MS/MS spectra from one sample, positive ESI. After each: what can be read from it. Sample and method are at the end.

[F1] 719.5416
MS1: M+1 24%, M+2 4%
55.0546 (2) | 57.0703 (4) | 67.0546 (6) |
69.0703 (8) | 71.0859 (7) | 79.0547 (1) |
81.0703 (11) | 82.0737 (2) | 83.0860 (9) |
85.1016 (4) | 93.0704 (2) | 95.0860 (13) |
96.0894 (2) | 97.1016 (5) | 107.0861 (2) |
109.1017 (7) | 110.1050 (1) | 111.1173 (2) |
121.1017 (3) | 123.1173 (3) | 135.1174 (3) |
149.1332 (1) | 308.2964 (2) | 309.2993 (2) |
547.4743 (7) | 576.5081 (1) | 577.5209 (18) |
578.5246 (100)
Composition C39H77NO8P+; not identified further. What was isolated is the M+1 isotope of that ion. RT = 10.7 min CE 35.

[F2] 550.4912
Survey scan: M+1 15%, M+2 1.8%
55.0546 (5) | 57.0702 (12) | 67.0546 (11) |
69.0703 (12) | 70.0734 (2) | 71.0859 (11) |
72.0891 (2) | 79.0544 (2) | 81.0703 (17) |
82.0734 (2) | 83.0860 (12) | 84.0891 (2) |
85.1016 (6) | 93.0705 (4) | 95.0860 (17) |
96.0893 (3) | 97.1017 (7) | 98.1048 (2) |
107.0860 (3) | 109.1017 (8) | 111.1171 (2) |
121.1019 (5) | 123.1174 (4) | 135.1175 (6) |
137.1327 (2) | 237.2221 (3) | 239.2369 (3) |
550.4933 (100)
Tentative composition C35H65O4+. RT = 10.8 min CE 35.

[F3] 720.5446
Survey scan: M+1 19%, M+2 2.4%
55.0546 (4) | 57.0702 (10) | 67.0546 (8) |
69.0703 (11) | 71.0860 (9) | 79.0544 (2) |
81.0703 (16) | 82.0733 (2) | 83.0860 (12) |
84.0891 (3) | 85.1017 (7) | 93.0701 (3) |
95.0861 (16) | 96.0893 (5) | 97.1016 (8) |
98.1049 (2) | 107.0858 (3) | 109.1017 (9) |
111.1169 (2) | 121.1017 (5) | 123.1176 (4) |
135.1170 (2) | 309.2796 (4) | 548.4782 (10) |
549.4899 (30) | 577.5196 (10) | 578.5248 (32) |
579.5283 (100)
Mass differences fit C2H8NO4P to 579.5283. Low-mass fragments fit 121.1017 C9H13+, 109.1017 C8H13+, 97.1016 C7H13+, 95.0861 C7H11+, 85.1017 C6H13+, 83.0860 C6H11+, 81.0703 C6H9+, 71.0860 C5H11+, 69.0703 C5H9+, 67.0546 C5H7+, 57.0702 C4H9+. Formula: undetermined. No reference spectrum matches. RT = 10.8 min CE 35.

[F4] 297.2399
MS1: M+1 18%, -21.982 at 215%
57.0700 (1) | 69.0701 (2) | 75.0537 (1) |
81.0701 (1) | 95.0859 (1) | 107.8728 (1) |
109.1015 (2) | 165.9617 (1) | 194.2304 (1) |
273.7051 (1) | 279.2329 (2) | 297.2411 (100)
Composition C16H34NaO3+; not identified further. Another ion of the same compound would help confirm this. RT = 10.8 min CE 35.

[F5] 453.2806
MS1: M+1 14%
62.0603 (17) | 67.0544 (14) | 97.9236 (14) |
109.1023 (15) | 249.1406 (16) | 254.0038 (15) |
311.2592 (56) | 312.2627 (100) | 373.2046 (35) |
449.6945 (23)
Composition C21H43NO7P+; not identified further. What was isolated is the M+1 isotope of that ion. RT = 10.8 min CE 35.

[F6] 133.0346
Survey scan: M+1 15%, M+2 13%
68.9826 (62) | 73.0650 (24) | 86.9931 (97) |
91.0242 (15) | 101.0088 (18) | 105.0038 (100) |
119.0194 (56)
Likely magnesium adduct ion: MgC3H9O4+. Estimated probability 0.97. RT = 10.8 min CE 35.

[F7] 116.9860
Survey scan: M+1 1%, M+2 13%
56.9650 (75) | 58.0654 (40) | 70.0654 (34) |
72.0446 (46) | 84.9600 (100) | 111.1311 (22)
Likely inorganic or metal-containing ion. A better scan would help confirm this. Estimated probability 0.78. RT = 10.8 min CE 35.

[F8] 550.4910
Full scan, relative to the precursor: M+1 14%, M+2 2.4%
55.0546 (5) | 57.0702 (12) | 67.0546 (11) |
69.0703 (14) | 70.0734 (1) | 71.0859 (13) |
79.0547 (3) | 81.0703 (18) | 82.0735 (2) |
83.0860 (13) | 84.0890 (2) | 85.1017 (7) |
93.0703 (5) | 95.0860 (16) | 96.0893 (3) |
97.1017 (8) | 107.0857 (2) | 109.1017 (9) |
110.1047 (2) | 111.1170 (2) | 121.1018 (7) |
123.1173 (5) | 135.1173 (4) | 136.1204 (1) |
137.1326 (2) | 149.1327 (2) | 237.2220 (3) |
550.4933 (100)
Tentative composition C35H65O4+. RT = 10.8 min CE 35.

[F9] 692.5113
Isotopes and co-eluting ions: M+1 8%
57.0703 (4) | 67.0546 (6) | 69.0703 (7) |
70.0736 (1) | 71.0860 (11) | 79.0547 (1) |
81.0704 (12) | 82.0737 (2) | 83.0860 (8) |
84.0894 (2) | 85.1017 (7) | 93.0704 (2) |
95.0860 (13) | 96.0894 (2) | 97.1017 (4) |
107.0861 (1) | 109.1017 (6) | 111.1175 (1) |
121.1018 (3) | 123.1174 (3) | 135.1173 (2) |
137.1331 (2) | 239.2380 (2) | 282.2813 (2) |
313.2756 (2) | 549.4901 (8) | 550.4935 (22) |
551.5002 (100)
Low-mass fragments fit 109.1017 C8H13+, 95.0860 C7H11+, 85.1017 C6H13+, 83.0860 C6H11+, 81.0704 C6H9+, 71.0860 C5H11+, 69.0703 C5H9+, 67.0546 C5H7+. Formula: undetermined. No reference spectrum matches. RT = 10.8 min CE 35.

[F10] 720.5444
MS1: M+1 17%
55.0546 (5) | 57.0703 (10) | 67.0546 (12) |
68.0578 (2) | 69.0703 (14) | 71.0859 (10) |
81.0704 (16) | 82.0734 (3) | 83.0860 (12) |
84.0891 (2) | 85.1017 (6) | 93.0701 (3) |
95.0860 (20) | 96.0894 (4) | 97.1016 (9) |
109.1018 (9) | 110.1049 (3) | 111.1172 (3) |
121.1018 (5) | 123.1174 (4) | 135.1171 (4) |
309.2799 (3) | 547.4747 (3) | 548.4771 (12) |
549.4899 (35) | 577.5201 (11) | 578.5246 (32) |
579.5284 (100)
Mass differences fit C2H8NO4P to 579.5284. Low-mass fragments fit 121.1018 C9H13+, 109.1018 C8H13+, 97.1016 C7H13+, 95.0860 C7H11+, 85.1017 C6H13+, 83.0860 C6H11+, 81.0704 C6H9+, 71.0859 C5H11+, 69.0703 C5H9+, 67.0546 C5H7+, 57.0703 C4H9+. Formula: undetermined. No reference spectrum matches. RT = 10.9 min CE 35.

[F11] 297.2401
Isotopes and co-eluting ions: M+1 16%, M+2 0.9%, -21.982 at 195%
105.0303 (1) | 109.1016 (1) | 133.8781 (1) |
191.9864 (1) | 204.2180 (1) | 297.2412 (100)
Composition C16H34NaO3+; not identified further. Another ion of the same compound would help confirm this. RT = 10.9 min CE 35.

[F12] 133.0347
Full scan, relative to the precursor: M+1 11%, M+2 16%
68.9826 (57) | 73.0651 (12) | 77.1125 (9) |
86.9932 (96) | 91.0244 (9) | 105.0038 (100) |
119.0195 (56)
Likely magnesium adduct ion: MgC3H9O4+. Estimated probability 0.97. RT = 10.9 min CE 35.

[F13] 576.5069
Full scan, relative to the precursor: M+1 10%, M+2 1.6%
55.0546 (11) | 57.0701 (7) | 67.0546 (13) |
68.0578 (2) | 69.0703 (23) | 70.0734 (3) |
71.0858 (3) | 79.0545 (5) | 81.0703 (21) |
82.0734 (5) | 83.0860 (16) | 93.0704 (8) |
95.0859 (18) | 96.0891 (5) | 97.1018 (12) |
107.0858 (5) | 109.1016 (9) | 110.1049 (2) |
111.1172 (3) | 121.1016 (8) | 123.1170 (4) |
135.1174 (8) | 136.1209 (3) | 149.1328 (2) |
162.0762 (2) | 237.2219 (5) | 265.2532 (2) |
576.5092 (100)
Low-mass fragments fit 149.1328 C11H17+, 135.1174 C10H15+, 123.1170 C9H15+, 121.1016 C9H13+, 111.1172 C8H15+, 109.1016 C8H13+, 107.0858 C8H11+, 97.1018 C7H13+, 95.0859 C7H11+, 93.0704 C7H9+, 83.0860 C6H11+, 81.0703 C6H9+, 79.0545 C6H7+, 71.0858 C5H11+, 69.0703 C5H9+, 67.0546 C5H7+, 57.0701 C4H9+, 55.0546 C4H7+. Formula: undetermined. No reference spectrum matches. RT = 10.9 min CE 35.

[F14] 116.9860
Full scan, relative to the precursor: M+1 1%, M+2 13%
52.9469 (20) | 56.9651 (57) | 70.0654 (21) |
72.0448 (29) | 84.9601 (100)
Likely inorganic or metal-containing ion. Estimated probability 0.80. RT = 10.9 min CE 35.

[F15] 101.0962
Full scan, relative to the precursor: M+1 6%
54.9806 (2) | 55.0544 (7) (C4H7+ (C2H6O lost)) | 59.0495 (100) (C3H7O+ (C3H6 lost)) |
63.9405 (2) | 69.0703 (16) (C5H9+ (CH4O lost)) | 79.0157 (2) |
101.0966 (12) (C6H13O+ precursor)
Tentatively Methyl isobutyl ketone, CC(=O)CC(C)C (C6H12O, [M+H]+). Class: Organooxygen compounds. Estimated probability 0.67. RT = 10.9 min CE 35.
Possible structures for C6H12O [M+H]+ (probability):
  Methyl isobutyl ketone, CC(=O)CC(C)C (0.67)
  other (0.33)

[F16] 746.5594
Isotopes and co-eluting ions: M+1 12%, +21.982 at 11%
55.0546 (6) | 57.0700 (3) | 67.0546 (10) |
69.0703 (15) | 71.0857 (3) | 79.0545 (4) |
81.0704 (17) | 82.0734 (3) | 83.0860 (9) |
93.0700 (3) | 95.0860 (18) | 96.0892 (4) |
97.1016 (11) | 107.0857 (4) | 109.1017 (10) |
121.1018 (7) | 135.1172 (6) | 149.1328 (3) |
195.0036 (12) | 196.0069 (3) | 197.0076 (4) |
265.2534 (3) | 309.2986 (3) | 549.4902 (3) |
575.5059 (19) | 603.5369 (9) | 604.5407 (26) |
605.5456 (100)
Low-mass fragments fit 135.1172 C10H15+, 121.1018 C9H13+, 109.1017 C8H13+, 97.1016 C7H13+, 95.0860 C7H11+, 83.0860 C6H11+, 81.0704 C6H9+, 69.0703 C5H9+, 67.0546 C5H7+, 55.0546 C4H7+. Formula: undetermined. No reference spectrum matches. RT = 10.9 min CE 35.

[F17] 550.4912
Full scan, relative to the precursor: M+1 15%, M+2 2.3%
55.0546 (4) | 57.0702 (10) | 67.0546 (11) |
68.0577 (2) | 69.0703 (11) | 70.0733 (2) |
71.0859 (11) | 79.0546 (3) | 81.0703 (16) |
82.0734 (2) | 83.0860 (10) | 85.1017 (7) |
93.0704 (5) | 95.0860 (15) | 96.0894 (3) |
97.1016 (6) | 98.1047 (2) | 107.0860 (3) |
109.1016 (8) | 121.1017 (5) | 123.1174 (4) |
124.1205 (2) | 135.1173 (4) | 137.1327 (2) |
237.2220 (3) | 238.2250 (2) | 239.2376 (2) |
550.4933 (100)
Tentative composition C35H65O4+. RT = 10.9 min CE 35.

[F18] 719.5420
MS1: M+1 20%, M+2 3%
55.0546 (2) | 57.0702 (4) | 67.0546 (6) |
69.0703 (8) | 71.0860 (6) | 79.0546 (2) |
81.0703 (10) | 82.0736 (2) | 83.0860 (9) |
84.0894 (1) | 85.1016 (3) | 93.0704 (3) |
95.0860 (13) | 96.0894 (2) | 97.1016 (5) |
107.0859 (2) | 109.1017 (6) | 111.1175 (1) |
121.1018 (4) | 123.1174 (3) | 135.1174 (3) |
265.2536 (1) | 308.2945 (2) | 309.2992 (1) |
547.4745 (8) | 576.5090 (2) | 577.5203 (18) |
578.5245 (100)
Composition C39H77NO8P+; not identified further. What was isolated is the M+1 isotope of that ion. RT = 10.9 min CE 35.

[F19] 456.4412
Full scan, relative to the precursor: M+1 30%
57.0702 (13) (C4H9+) | 70.0654 (7) (C4H8N+) | 71.0858 (12) (C5H11+) |
85.1015 (14) (C6H13+) | 88.0760 (13) (C4H10NO+) | 125.0636 (6) |
125.8888 (8) | 146.1413 (7) | 193.1358 (7) |
200.2018 (42) (C12H26NO+) | 283.2643 (48) (C18H35O2+) | 313.2751 (19) (C19H37O3+) |
314.2784 (15) | 315.2812 (59) | 351.3848 (7) |
383.3842 (7) | 405.9156 (7) | 426.0959 (7) |
456.4438 (100) (C28H58NO3+ precursor)
Tentative composition C28H58NO3+. A better scan would help confirm this. Estimated probability 0.81. RT = 10.9 min CE 35.

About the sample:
Sample origin: Vibrio cholerae
Acquired on: Thermo Fusion Orbitrap
Sample: method: rp pos; strain: N16961 background; material: bacterial cells; factor: mutanat; sample source: Bacterial origin
Project: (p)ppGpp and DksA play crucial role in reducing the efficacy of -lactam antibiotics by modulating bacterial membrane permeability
